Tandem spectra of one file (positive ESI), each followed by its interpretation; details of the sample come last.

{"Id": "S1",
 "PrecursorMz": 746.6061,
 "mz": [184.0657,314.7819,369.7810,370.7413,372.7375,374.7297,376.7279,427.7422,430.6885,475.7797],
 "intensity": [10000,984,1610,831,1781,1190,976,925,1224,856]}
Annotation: Ion formula probably C42H85NO7P+. Likely class: Glycerophospholipids. (p = 0.59). It comes off at 585 s.

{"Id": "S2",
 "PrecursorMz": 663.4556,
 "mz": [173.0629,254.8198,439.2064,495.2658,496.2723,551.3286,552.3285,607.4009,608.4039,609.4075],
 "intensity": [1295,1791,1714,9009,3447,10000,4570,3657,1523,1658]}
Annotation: Ion formula probably C42H64O4P+. It comes off at 665 s.

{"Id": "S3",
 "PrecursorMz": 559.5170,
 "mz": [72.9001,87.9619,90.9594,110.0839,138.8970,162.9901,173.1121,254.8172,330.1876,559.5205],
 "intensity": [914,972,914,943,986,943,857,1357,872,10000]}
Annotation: Ion formula probably C34H68N2NaO2+. Another ion of the same compound would help confirm this. It comes off at 729 s.

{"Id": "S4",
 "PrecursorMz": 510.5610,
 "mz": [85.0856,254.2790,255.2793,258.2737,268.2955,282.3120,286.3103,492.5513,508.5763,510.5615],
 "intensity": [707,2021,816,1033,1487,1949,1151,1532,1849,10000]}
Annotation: Ion formula probably C34H72NO+. It comes off at 710 s.

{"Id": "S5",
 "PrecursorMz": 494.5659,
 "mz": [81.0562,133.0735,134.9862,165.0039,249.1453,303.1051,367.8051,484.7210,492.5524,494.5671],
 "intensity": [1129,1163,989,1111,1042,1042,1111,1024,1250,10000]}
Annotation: Ion formula probably C34H72N+. It comes off at 586 s.

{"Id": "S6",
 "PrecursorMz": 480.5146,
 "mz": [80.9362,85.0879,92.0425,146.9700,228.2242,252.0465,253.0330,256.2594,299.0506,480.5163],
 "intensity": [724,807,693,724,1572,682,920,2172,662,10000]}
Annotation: Ion formula probably C32H66NO+. This scan alone may not settle the call. It comes off at 573 s.

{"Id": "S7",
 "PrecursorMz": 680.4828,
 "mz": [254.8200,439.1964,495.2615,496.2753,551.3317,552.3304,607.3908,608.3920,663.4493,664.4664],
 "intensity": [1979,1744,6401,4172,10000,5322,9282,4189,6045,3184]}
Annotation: Ion formula probably C42H67NO4P+. This scan alone may not settle the call. It comes off at 665 s.

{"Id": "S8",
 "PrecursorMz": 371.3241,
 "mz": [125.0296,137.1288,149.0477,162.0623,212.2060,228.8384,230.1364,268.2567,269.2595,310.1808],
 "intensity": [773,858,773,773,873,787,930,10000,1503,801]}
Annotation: Composition C21H43N2O3+; not identified further. This scan alone may not settle the call. Much of the strong signal is not assigned to this ion. It comes off at 341 s.

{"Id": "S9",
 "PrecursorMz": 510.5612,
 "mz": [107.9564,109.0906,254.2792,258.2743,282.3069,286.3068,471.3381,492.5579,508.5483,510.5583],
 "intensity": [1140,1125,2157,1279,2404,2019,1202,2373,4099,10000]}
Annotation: Ion formula probably C34H72NO+. This scan alone may not settle the call. It comes off at 602 s.

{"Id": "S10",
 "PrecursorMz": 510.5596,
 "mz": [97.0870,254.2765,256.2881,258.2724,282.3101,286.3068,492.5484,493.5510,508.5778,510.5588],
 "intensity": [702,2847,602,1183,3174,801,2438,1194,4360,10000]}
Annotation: Ion formula probably C34H72NO+. It comes off at 680 s.

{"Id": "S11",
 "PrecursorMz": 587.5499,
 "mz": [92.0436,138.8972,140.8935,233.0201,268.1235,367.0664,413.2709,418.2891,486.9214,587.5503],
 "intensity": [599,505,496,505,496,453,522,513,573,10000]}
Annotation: Ion formula probably C36H72N2NaO2+. Another ion of the same compound would help confirm this. It comes off at 632 s.

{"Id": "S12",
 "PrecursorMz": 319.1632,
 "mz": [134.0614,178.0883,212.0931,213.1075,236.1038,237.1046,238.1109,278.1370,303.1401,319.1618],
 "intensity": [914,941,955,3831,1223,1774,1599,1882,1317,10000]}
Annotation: Formula: undetermined. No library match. It comes off at 786 s.

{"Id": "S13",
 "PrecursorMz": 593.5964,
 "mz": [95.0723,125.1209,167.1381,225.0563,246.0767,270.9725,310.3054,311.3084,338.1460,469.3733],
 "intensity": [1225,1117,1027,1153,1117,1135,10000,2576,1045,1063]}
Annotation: C38H77N2O2+; most likely C38H76N2O2 as [M+H]+. No structure assigned. Much of the strong signal is not assigned to this ion. It comes off at 639 s.

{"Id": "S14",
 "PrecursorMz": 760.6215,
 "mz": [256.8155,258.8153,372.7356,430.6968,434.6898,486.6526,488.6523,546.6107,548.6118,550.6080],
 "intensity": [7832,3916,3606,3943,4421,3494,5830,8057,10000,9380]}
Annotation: Ion formula probably C43H87NO7P+. Much of the strong signal is not assigned to this ion. It comes off at 656 s.

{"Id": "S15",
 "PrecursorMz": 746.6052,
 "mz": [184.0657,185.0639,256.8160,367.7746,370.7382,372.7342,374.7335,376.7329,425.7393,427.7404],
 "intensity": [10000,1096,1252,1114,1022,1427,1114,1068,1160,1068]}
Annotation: Ion formula probably C42H85NO7P+. It comes off at 507 s.

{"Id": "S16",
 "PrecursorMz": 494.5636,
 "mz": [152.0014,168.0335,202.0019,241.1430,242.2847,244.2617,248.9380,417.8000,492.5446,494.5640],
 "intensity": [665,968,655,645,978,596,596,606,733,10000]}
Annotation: Ion formula probably C34H72N+. This scan alone may not settle the call. It comes off at 588 s.

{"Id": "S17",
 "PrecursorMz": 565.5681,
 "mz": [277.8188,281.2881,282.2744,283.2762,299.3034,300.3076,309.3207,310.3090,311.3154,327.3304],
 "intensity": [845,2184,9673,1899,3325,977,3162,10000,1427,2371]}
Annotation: Ion formula probably C36H73N2O2+. This scan alone may not settle the call. Much of the strong signal is not assigned to this ion. It comes off at 632 s.

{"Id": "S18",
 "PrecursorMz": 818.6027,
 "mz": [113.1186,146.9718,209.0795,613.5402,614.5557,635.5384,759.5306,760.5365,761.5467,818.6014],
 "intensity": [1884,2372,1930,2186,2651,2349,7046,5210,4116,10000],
 "ann": ["","C3H2NO4P+•","C9H14NaO4+","","","","C43H77NaO7P+ (C3H9N lost)","C43H78NaO7P+•","C43H79NaO7P+ (C3H7N lost)","C46H86NNaO7P+ precursor"]}
Annotation: Ion formula probably C46H86NNaO7P+. (p = 0.58). It comes off at 564 s.

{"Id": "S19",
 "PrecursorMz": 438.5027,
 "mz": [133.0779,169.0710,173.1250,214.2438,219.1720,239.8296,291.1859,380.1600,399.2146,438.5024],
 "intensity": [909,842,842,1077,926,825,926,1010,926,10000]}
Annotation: Ion formula probably C30H64N+. This scan alone may not settle the call. It comes off at 528 s.

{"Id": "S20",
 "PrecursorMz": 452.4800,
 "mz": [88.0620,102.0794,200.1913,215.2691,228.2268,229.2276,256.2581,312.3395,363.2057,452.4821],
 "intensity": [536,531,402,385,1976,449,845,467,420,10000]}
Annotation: Ion formula probably C30H62NO+. This scan alone may not settle the call. It comes off at 713 s.

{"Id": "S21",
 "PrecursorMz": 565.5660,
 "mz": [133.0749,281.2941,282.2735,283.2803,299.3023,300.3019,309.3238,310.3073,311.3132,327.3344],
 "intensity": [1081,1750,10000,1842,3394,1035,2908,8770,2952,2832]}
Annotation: Ion formula probably C36H73N2O2+. Much of the strong signal is not assigned to this ion. It comes off at 630 s.

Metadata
Organism listed for the study: Porites
Instrument: maXis
Method: maXis QTOF
Title: Coral Interface Metabolomics
Accession: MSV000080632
